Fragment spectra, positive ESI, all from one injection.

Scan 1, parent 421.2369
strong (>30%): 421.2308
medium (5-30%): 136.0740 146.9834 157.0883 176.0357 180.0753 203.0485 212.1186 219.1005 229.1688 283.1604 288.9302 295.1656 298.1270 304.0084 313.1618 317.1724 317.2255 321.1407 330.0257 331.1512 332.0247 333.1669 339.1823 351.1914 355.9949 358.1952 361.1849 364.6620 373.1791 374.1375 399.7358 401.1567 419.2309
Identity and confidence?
Best ion formula, uncertain: C18H39NaO7P+. This scan alone may not settle the call. RT 350 s.

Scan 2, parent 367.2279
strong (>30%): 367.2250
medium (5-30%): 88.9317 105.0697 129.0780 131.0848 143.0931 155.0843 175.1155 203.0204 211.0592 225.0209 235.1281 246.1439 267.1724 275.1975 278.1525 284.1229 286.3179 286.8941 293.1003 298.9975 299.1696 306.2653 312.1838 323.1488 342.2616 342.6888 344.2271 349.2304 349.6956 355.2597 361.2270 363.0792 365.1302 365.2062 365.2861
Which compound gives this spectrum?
Best ion formula, uncertain: C22H32NaO3+. Another ion of the same compound would help confirm this. RT 448 s.

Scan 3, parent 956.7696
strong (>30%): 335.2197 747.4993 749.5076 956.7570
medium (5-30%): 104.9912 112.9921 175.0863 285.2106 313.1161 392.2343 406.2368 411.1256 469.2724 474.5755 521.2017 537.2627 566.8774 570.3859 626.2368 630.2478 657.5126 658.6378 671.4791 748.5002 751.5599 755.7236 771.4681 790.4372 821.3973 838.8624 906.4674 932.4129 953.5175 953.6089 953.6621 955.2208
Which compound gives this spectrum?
Best ion formula, uncertain: C60H103NNaO6+. Another ion of the same compound would help confirm this. RT 673 s.

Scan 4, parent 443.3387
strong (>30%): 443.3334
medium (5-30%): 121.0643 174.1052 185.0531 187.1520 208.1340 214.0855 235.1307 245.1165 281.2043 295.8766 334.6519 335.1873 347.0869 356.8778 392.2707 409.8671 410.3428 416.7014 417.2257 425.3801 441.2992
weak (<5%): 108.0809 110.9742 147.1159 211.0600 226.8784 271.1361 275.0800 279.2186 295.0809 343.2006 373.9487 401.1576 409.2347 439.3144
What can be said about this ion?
Best ion formula, uncertain: C23H48NaO6+. Another ion of the same compound would help confirm this. RT 395 s.

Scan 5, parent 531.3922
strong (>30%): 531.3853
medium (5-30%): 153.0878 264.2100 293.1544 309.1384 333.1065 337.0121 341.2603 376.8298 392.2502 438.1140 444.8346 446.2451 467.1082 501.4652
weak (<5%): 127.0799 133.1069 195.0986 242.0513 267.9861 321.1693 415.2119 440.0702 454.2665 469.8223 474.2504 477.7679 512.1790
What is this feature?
Best ion formula, uncertain: C27H56NaO8+. Another ion of the same compound would help confirm this. RT 393 s.

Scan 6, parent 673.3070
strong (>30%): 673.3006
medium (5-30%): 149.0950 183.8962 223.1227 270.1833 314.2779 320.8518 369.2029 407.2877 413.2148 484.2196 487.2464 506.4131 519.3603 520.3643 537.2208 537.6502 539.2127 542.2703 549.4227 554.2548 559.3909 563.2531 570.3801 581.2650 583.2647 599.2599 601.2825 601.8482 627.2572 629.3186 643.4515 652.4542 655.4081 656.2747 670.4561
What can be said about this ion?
Neutral losses: NH3 to 656.2747, CO2 to 629.3186. Best ion formula, uncertain: C38H42N4NaO6+. This scan alone may not settle the call. RT 606 s.

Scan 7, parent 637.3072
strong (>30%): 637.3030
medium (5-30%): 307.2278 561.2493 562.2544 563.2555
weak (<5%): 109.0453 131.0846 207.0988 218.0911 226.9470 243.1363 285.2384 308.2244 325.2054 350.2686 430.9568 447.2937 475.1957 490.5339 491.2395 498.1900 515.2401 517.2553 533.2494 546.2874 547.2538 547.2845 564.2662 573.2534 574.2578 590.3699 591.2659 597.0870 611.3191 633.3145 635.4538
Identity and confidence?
Best ion formula, uncertain: C33H51O8P2+. This scan alone may not settle the call. RT 497 s.
Chance of each structure for C33H50O8P2 [M+H]+: CC(C)(C)c1ccc(OP2(=O)OCC3(CO2)COP(=O)(Oc2ccc(C(C)(C)C)cc2C(C)(C)C)OC3)c(C(C)(C)C)c1 (0.30); not listed (0.70)

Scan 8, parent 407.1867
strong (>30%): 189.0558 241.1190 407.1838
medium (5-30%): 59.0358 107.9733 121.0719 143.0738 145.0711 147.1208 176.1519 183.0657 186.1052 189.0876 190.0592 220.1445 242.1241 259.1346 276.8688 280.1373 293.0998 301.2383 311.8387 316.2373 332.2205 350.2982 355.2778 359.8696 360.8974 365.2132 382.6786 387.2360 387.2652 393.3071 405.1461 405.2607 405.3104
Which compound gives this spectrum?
C23H28NaO5+; most likely C23H28O5 as [M+Na]+. No structure assigned. This scan alone may not settle the call. RT 428 s.

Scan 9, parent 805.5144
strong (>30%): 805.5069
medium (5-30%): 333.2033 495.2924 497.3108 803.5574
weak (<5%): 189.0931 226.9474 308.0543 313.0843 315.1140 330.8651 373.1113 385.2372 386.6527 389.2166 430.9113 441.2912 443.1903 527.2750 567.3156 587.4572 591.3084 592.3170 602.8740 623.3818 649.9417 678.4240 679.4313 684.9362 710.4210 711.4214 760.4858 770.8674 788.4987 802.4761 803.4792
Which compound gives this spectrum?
Best ion formula, uncertain: C40H78KO13+. Another ion of the same compound would help confirm this. RT 567 s.

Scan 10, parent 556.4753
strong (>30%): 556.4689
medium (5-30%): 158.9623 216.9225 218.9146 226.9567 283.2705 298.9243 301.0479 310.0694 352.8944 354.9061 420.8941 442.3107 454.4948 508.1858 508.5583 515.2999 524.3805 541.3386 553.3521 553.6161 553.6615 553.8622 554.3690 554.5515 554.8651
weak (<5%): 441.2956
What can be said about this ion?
Best ion formula, uncertain: C34H63NNaO3+. Another ion of the same compound would help confirm this. RT 726 s.

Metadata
Sample origin: Cyanobacteria
Acquired on: maXis
Preparation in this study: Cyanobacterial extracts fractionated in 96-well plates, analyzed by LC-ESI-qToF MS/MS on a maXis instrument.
Method: LC-ESI-qToF MS/MS, maXis
Data set: Cyanobacteria
